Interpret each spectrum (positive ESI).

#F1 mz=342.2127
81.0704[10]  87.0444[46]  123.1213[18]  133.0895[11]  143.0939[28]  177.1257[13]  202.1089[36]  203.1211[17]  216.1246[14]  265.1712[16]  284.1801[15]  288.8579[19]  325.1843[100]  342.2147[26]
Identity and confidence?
Mass differences fit NH3 to 325.1843. Low-mass fragments fit 87.0444 C4H7O2+, 81.0704 C6H9+. No confident formula. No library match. Elutes at 12.5 min.

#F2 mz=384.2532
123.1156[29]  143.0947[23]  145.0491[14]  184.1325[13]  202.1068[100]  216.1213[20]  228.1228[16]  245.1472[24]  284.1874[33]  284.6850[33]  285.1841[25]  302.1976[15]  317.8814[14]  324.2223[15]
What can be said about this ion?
No confident formula. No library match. Elutes at 12.5 min.

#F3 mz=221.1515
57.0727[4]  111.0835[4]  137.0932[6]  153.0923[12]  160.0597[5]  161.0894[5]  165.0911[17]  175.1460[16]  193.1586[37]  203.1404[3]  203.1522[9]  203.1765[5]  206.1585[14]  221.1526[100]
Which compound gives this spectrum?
C14H21O2+; most likely C14H20O2 as [M+H]+. No structure assigned. This scan alone may not settle the call. Elutes at 12.6 min.
Peaks: 221.1526 precursor; 193.1586 C13H21O+ loss of CO; 165.0911 C10H13O2+ loss of C4H8; 153.0923 C9H13O2+ loss of C5H8
Ranked candidates for C14H20O2 [M+H]+: 2,6-Di-tert-butyl-1,4-benzoquinone, CC(C)(C)C1=CC(=O)C=C(C(C)(C)C)C1=O (0.24); 3,5-Di-tert-butyl-o-benzoquinone, CC(C)(C)C1=CC(=O)C(=O)C(C(C)(C)C)=C1 (0.08); CC(C)(C)C1=CC(=O)C(C(C)(C)C)=CC1=O (0.05); none of these (0.63)

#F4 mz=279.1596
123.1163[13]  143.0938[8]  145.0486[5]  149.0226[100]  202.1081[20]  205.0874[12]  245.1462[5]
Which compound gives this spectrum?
[M+H]+ of C16H22O4; a weak lead is Dibutyl phthalate, CCCCOC(=O)c1ccccc1C(=O)OCCCC or something close to it. Likely class: Benzene and substituted derivatives. Elutes at 12.6 min.
Peaks: 205.0874 C12H13O3+ loss of C4H10O; 149.0226 C8H5O3+; 145.0486 C6H9O4+; 123.1163 C9H15+
Ranked candidates for C16H22O4 [M+H]+: Dibutyl phthalate, CCCCOC(=O)c1ccccc1C(=O)OCCCC (0.26); Butyl isobutyl phthalate, CCCCOC(=O)c1ccccc1C(=O)OCC(C)C (0.10); none of these (0.64)

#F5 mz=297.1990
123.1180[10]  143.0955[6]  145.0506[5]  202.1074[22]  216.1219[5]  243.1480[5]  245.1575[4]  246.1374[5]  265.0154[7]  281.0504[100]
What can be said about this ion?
Reads as siloxane background ion. Elutes at 12.6 min.

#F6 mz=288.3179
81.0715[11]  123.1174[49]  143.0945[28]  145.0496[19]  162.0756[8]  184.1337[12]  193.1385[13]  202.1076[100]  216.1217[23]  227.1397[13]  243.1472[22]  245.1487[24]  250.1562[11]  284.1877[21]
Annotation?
Low-mass fragments fit 81.0715 C6H9+. No confident formula. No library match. Elutes at 12.6 min.

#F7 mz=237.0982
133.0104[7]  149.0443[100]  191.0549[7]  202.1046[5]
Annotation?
Tentative formulas, best first: C10H21O2S2+ (40% of fragment height). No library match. Elutes at 12.6 min.

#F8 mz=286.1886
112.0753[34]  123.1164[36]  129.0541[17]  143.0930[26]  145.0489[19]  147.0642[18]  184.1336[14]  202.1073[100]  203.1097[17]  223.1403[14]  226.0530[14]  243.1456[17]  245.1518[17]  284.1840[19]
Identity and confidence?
No confident formula. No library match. Elutes at 12.6 min.

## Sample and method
Organism: Aspergillus sydowii
Mass spectrometer: TripleTOF 5600
Study design: Aspergillus sydowii was grown at optimal (1 M) and saturated (5.13 M) NaCl to study the metabolome under hypersaline stress. Culture supernatants were compared with their matching salt media controls without the fungus.
Time: 4 days
Method: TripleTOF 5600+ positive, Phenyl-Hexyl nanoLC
Treatment: 1 M NaCl (optimal)
Strain: EXF-12860
Material: culture supernatant
Title: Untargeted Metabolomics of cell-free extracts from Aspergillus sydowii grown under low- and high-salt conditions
Tags: untargeted metabolomics, exometabolome, aspergillus
